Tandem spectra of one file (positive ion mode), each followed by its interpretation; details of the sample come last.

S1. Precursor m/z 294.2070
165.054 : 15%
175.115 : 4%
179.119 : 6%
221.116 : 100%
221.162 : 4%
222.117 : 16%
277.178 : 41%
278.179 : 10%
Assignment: The ion is C17H28NO3+. A better scan would help confirm this. (p = 0.98). Elutes at 5.7 min.

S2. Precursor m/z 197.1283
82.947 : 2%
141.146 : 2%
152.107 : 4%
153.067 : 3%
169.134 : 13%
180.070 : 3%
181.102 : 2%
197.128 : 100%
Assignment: Neutral losses: CO to 169.134, CH3NO to 152.107. Best ion formula, uncertain: C10H17N2O2+. (p = 0.74). Elutes at 5.9 min.
Structure candidates for C10H16N2O2 [M+H]+, most likely first: 3-methyl-4-(2-oxocyclopentyl)piperazin-2-one, CC1C(=O)NCCN1C1CCCC1=O: 19%; 10-methyl-1,8-diazabicyclo[5.3.1]undecane-6,9-dione, CC1C(=O)NC2CN1CCCCC2=O: 5%; CC(C)CC1C(=O)NC2CCC(=O)N21: 4%; none of these: 72%

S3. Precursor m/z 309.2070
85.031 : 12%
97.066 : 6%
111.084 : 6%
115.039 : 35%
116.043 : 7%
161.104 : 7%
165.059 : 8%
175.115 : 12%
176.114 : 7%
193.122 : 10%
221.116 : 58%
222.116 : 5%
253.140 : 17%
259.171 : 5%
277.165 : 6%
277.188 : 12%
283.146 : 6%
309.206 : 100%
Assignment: Best ion formula, uncertain: C18H29O4+. A better scan would help confirm this. (p = 0.77). Elutes at 5.9 min.

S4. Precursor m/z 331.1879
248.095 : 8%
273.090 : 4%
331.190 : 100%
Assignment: Best ion formula, uncertain: C18H28NaO4+. This ion alone may not settle the call. Elutes at 5.9 min.

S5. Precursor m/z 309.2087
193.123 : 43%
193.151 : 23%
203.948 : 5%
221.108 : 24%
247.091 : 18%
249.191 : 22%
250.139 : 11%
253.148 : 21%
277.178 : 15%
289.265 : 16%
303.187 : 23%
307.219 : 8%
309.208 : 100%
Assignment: Neutral losses: C4H8 to 253.148. Best ion formula, uncertain: C18H29O4+. A better scan would help confirm this. Elutes at 6.0 min.

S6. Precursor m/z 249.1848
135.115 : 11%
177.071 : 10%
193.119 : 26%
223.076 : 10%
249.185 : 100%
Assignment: The ion is C16H25O2+. A better scan would help confirm this. Elutes at 6.0 min.

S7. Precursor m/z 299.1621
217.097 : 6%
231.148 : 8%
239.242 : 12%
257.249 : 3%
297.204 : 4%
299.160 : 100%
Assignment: The ion is C17H24NaO3+. This ion alone may not settle the call. Elutes at 6.0 min.

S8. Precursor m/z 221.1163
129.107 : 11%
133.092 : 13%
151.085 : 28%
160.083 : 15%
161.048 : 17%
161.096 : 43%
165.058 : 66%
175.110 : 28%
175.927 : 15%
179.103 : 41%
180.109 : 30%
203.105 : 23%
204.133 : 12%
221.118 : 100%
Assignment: Neutral losses: H2O to 203.105, CH2O2 to 175.110, C2H4O2 to 161.096. Best ion formula, uncertain: C13H17O3+. May be an in-source fragment. Elutes at 6.0 min.

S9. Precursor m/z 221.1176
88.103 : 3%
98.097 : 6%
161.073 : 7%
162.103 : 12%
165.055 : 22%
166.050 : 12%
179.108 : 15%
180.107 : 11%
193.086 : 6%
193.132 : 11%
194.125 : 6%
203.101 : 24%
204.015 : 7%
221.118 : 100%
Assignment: Neutral losses: C2H4 to 193.086, C2H2O to 179.108, C4H8 to 165.055. The ion is C13H17O3+. A better scan would help confirm this. Elutes at 6.0 min.

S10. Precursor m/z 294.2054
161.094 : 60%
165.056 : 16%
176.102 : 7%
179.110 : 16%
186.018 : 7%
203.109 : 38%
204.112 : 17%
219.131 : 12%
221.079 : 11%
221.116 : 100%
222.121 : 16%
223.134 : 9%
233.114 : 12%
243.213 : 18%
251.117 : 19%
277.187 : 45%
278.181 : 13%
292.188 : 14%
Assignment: The ion is C17H28NO3+. Much of the strong signal is not assigned to this ion. Elutes at 6.0 min.

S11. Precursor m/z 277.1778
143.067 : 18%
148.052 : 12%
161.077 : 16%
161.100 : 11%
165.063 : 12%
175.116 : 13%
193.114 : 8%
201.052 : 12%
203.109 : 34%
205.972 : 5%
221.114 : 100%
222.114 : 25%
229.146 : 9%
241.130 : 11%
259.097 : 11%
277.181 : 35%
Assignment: Neutral losses: C4H8 to 221.114. Best ion formula, uncertain: C17H25O3+. A better scan would help confirm this. Much of the strong signal is not assigned to this ion. Elutes at 6.0 min.

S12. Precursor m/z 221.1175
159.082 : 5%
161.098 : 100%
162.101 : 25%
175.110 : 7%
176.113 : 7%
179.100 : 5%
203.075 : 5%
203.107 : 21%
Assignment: Neutral losses: H2O to 203.107, C2H4O2 to 161.098. The ion is C13H17O3+. A better scan would help confirm this. (p = 0.96). Elutes at 6.1 min.

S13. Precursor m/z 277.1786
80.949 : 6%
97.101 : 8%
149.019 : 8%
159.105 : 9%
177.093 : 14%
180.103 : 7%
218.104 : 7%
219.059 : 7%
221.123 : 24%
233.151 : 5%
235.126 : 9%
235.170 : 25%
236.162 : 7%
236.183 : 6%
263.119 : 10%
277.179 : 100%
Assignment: Neutral losses: C2H2O to 235.170. The ion is C17H25O3+. A better scan would help confirm this. Elutes at 6.1 min.

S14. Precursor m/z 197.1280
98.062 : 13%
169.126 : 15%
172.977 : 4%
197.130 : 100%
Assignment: Best ion formula, uncertain: C10H17N2O2+. A better scan would help confirm this. Elutes at 6.2 min.

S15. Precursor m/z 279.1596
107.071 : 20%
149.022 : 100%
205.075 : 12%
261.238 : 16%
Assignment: Best ion formula, uncertain: C16H23O4+. (p = 0.54). Elutes at 6.3 min.
Structure candidates for C16H22O4 [M+H]+, most likely first: Diisobutyl phthalate, CC(C)COC(=O)c1ccccc1C(=O)OCC(C)C: 30%; none of these: 70%

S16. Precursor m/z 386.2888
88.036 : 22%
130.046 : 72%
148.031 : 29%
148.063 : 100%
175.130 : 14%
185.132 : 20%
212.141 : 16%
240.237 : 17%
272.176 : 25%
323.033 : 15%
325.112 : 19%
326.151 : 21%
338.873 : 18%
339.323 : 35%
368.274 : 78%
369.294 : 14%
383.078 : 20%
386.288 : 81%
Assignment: Best ion formula, uncertain: C21H40NO5+. Elutes at 6.5 min.

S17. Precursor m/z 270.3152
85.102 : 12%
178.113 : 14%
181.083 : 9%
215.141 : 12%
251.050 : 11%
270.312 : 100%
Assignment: The ion is C18H40N+. Elutes at 6.6 min.

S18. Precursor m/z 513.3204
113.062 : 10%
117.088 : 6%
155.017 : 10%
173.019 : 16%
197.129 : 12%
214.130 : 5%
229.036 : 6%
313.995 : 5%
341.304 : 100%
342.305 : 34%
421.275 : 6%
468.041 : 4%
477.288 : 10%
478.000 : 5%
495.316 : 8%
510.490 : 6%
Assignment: Probably LPG 18:0, C24H49O9P, as [M+H]+. (p = 0.72). Elutes at 6.8 min.

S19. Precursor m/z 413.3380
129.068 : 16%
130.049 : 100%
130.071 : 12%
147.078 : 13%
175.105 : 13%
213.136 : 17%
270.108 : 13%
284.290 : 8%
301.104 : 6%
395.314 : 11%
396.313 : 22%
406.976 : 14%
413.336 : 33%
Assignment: Neutral losses: NH3 to 396.313. [M+H]+ of C23H44N2O4; a weak lead is N-Stearoyl glutamine, CCCCCCCCCCCCCCCCCC(=O)NC(CCC(N)=O)C(=O)O or something close to it. (p = 0.51). Elutes at 6.9 min.
Structure candidates for C23H44N2O4 [M+H]+, most likely first: N-Stearoyl glutamine, CCCCCCCCCCCCCCCCCC(=O)NC(CCC(N)=O)C(=O)O: 36%; 2-amino-5-(octadecanoylamino)-5-oxopentanoic acid, CCCCCCCCCCCCCCCCCC(=O)NC(=O)CCC(N)C(=O)O: 4%; none of these: 60%

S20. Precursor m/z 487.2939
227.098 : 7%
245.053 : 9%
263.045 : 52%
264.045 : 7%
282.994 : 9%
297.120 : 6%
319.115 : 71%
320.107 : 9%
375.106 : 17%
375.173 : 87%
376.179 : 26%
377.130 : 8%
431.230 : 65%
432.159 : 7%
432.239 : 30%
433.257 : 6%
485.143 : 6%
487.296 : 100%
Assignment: Neutral losses: C4H8 to 431.230. Tentatively CC(C)(C)c1cc2c(c(C(C)(C)C)c1)OP(=O)(O)Oc1c(cc(C(C)(C)C)cc1C(C)(C)C)C2 (C29H43O4P, [M+H]+). (p = 0.54). Elutes at 6.9 min.
Structure candidates for C29H43O4P [M+H]+, most likely first: CC(C)(C)c1cc2c(c(C(C)(C)C)c1)OP(=O)(O)Oc1c(cc(C(C)(C)C)cc1C(C)(C)C)C2: 54%; COP1(=O)Oc2c(cc(C(C)(C)C)cc2C(C)(C)C)-c2cc(C(C)(C)C)cc(C(C)(C)C)c2O1: 3%; CC(C)(C)c1cc(C(C)(C)C)c2cc1Cc1cc(c(C(C)(C)C)cc1C(C)(C)C)OP(=O)(O)O2: 3%; none of these: 40%

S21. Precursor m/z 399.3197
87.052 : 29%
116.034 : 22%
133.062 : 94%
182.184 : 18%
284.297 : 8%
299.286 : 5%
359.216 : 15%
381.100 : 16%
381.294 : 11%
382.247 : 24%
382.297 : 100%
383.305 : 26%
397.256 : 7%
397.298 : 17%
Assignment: Neutral losses: NH3 to 382.297. Formula candidates: C22H43N2O4+, score 0.80. If right, neutral C22H42N2O4, [M+H]+. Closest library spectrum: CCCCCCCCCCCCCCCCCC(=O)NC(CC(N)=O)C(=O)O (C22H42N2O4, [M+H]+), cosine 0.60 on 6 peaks; too weak to name it. Elutes at 6.9 min.

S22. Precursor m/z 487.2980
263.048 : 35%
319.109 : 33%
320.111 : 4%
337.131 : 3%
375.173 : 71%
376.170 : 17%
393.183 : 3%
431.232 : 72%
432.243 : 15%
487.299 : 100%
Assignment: Neutral losses: C4H8 to 431.232. Tentatively CC(C)(C)c1cc2c(c(C(C)(C)C)c1)OP(=O)(O)Oc1c(cc(C(C)(C)C)cc1C(C)(C)C)C2 (C29H43O4P, [M+H]+). Class: Organic phosphoric acids and derivatives. (p = 0.51). Elutes at 6.9 min.
Structure candidates for C29H43O4P [M+H]+, most likely first: CC(C)(C)c1cc2c(c(C(C)(C)C)c1)OP(=O)(O)Oc1c(cc(C(C)(C)C)cc1C(C)(C)C)C2: 51%; CC(C)(C)c1ccc2c(C(C)(C)C)c1Cc1c(C(C)(C)C)ccc(c1C(C)(C)C)OP(=O)(O)O2: 4%; COP1(=O)Oc2c(cc(C(C)(C)C)cc2C(C)(C)C)-c2cc(C(C)(C)C)cc(C(C)(C)C)c2O1: 4%; CC(C)(C)c1cc2c(c(C(C)(C)C)c1)Cc1c(cc(C(C)(C)C)cc1C(C)(C)C)OP(=O)(O)O2: 4%; none of these: 37%

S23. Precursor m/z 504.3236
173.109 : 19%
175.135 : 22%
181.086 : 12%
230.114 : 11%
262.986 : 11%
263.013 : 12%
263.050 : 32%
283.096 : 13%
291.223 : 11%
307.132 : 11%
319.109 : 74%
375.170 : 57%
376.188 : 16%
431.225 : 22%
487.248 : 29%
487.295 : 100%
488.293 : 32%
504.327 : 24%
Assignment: Neutral losses: NH3 to 487.295. Best ion formula, uncertain: C29H47NO4P+. This ion alone may not settle the call. (p = 0.85). Elutes at 6.9 min.

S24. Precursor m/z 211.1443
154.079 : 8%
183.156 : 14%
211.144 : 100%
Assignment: The ion is C11H19N2O2+. A better scan would help confirm this. Elutes at 6.9 min.

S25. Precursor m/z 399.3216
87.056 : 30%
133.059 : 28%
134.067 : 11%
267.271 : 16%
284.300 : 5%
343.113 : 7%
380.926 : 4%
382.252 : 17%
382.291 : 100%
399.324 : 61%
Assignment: Likely 4-amino-2-(octadecanoylamino)-4-oxobutanoic acid, CCCCCCCCCCCCCCCCCC(=O)NC(CC(N)=O)C(=O)O or a close isomer (C22H42N2O4, [M+H]+). (p = 0.73). Elutes at 6.9 min.
Structure candidates for C22H42N2O4 [M+H]+, most likely first: 4-amino-2-(octadecanoylamino)-4-oxobutanoic acid, CCCCCCCCCCCCCCCCCC(=O)NC(CC(N)=O)C(=O)O: 73%; none of these: 27%

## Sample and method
Source: Staphylococcus epidermidis
Acquired on: maXis
This injection: material: bacterial culture supernatant extract; extract: methanol; medium: Tryptic Soy Broth; setting: healthy human skin isolate
Data set: Staphylococcus healthy skin isolates
